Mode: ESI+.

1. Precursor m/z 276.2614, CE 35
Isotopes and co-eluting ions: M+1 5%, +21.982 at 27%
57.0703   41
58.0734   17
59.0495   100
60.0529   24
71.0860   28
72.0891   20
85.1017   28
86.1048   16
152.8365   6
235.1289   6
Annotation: C16H35O3+; most likely C16H34O3 as [M+H]+. No structure assigned. The selected precursor is its M+1 isotope peak. RT = 816 s

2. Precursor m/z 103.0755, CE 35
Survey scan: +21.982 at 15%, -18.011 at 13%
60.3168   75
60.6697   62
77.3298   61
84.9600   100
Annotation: Tentative composition C5H11O2+. A better scan would help confirm this. Much of the strong signal is not assigned to this ion. RT = 802 s

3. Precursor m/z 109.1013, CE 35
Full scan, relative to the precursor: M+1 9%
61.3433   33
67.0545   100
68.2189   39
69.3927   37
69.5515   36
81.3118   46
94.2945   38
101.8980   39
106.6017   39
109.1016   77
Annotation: Ion formula C8H13+; adduct and structure open. A better scan would help confirm this. Much of the strong signal is not assigned to this ion. RT = 814 s

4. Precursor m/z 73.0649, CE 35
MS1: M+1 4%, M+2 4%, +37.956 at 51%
55.0545   100 C4H7+
57.0114   43
Annotation: Ion formula C4H9O+; adduct and structure open. RT = 809 s.
Ranked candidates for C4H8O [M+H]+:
  0.14 2-methylpropanal, CC(C)C=O
  0.07 Butanone, CCC(C)=O
  0.04 Butanal, CCCC=O
  0.75 none of these

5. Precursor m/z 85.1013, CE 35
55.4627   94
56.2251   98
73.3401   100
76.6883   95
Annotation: Tentative composition C6H13+. A better scan would help confirm this. Much of the strong signal is not assigned to this ion. The spectrum may be mixed. RT = 793 s

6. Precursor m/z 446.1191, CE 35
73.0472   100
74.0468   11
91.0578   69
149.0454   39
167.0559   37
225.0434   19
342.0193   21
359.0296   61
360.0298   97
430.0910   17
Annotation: Reads as siloxane background ion. RT = 808 s

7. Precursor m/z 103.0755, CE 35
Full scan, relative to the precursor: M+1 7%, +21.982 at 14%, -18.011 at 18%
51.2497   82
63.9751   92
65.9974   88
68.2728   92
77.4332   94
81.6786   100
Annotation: Ion formula C5H11O2+; adduct and structure open. A better scan would help confirm this. Much of the strong signal is not assigned to this ion. RT = 807 s

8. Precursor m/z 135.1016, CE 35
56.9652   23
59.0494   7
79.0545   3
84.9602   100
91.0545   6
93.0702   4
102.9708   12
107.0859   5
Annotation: Tentative composition C6H15O3+. Much of the strong signal is not assigned to this ion. The spectrum may be mixed. RT = 801 s

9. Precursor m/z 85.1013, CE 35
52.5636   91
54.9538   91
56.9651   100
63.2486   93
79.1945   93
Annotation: Ion formula C6H13+; adduct and structure open. A better scan would help confirm this. Much of the strong signal is not assigned to this ion. The spectrum may be mixed. RT = 813 s

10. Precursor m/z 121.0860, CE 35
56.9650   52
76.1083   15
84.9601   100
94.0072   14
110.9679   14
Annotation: Tentative composition C5H13O3+. Much of the strong signal is not assigned to this ion. The spectrum may be mixed. RT = 812 s

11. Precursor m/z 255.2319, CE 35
55.0544   100 C4H7+
57.0701   69 C4H9+
67.0544   55 C5H7+
69.0701   100 C5H9+
81.0701   57 C6H9+
83.0859   55 C6H11+
95.0860   51 C7H11+
97.1016   52 C7H13+
110.0962   36
234.9519   36
Annotation: C16H31O2+; most likely C16H30O2 as [M+H]+. No structure assigned. The spectrum may be mixed. RT = 804 s

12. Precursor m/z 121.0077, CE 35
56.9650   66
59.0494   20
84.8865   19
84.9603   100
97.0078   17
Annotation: Reads as calcium adduct ion (CaC4H5N2+). The spectrum may be mixed. RT = 798 s

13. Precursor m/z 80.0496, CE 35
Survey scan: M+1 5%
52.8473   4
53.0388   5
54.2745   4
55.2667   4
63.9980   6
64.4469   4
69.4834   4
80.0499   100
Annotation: Tentative composition C5H6N+. RT = 807 s

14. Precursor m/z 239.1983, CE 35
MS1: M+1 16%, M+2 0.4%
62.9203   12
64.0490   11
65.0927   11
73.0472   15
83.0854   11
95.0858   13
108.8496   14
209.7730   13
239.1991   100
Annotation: Reads as siloxane background ion. A better scan would help confirm this. RT = 803 s

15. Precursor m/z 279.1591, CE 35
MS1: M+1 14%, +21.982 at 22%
57.0702   11 C4H9+
59.0494   3
121.0289   4 C7H5O2+
149.0239   100 C8H5O3+
219.0578   6
Annotation: Likely Dibutyl phthalate, CCCCOC(=O)c1ccccc1C(=O)OCCCC or a close isomer (C16H22O4, [M+H]+). Likely class: Benzene and substituted derivatives. RT = 812 s.
Ranked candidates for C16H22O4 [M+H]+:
  0.81 Dibutyl phthalate, CCCCOC(=O)c1ccccc1C(=O)OCCCC
  0.06 Diisobutyl phthalate, CC(C)COC(=O)c1ccccc1C(=O)OCC(C)C
  0.13 none of these

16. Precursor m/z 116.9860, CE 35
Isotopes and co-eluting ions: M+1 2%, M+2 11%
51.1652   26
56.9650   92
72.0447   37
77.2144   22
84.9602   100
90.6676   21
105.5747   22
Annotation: Reads as inorganic or metal-containing ion. A better scan would help confirm this. RT = 803 s

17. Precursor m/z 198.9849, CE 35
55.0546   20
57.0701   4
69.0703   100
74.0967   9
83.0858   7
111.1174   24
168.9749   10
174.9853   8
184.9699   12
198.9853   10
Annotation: No formula scored well. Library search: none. The spectrum may be mixed. RT = 802 s

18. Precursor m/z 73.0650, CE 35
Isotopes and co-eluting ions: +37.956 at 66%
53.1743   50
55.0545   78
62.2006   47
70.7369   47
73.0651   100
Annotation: Ion formula C4H9O+; adduct and structure open. A better scan would help confirm this. RT = 799 s

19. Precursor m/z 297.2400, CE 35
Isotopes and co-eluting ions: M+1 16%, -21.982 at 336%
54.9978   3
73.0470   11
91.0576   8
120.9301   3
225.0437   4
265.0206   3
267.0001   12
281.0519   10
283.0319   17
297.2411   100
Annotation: Ion formula C16H34NaO3+; adduct and structure open. Another ion of the same compound would help confirm this. RT = 816 s

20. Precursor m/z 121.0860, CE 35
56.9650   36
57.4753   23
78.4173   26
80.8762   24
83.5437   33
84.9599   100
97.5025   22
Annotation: C5H13O3+; most likely C5H12O3 as [M+H]+. No structure assigned. Much of the strong signal is not assigned to this ion. The spectrum may be mixed. RT = 796 s

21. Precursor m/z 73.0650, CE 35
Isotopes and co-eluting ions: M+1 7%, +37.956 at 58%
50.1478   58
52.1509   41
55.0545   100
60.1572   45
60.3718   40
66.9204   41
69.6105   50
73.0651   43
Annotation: Ion formula C4H9O+; adduct and structure open. A better scan would help confirm this. Much of the strong signal is not assigned to this ion. RT = 804 s

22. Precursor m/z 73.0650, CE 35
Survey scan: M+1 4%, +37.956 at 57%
50.4607   43
55.0546   100 C4H7+
73.0651   96 precursor
Annotation: Ion formula C4H9O+; adduct and structure open. A better scan would help confirm this. RT = 815 s.
Ranked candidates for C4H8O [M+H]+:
  0.13 2-methylpropanal, CC(C)C=O
  0.07 Butanone, CCC(C)=O
  0.04 Butanal, CCCC=O
  0.76 none of these

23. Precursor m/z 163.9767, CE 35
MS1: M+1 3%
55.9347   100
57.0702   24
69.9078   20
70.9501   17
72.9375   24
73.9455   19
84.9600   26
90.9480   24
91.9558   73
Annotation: Reads as inorganic or metal-containing ion. RT = 805 s

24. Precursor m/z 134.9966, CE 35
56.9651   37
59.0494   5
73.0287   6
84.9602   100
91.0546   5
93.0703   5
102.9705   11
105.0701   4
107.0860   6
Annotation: Reads as calcium adduct ion (CaC2H7O4+). The spectrum may be mixed. RT = 798 s

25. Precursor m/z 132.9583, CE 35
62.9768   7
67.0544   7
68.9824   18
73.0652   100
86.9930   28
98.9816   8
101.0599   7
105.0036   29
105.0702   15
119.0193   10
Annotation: No formula scored well. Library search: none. The spectrum may be mixed. RT = 807 s

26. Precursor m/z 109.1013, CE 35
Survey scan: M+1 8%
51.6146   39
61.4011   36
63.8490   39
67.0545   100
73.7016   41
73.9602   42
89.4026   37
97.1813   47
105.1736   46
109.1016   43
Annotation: Ion formula C8H13+; adduct and structure open. A better scan would help confirm this. Much of the strong signal is not assigned to this ion. RT = 809 s

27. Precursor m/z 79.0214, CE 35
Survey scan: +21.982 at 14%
51.4298   9
52.5896   11
53.5276   9
53.7928   9
60.4152   10
61.0109   22 C2H5S+
63.9981   100
75.9385   11
77.1451   9
79.0217   63 precursor
Annotation: C2H7OS+; most likely C2H6OS as [M+H]+. No structure assigned. RT = 797 s.
Ranked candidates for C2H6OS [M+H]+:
  0.41 Dimethyl sulfoxide, C[S+](C)[O-]
  0.10 2-Mercaptoethanol, OCCS
  0.06 1-sulfanylethanol, CC(O)S
  0.43 none of these

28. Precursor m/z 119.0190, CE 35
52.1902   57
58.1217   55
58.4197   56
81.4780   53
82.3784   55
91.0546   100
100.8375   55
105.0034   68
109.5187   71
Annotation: Reads as magnesium adduct ion (MgC2H7O4+). A better scan would help confirm this. The spectrum may be mixed. RT = 793 s

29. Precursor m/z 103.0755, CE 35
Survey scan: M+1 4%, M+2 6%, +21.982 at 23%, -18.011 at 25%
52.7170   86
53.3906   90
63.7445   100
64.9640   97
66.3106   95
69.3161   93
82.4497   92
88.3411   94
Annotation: Tentative composition C5H11O2+. A better scan would help confirm this. Much of the strong signal is not assigned to this ion. RT = 797 s

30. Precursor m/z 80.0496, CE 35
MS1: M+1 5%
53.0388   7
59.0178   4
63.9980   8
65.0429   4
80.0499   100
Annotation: Tentative composition C5H6N+. RT = 802 s

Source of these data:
Species: Vibrio cholerae
MS platform: Thermo Fusion Orbitrap
Study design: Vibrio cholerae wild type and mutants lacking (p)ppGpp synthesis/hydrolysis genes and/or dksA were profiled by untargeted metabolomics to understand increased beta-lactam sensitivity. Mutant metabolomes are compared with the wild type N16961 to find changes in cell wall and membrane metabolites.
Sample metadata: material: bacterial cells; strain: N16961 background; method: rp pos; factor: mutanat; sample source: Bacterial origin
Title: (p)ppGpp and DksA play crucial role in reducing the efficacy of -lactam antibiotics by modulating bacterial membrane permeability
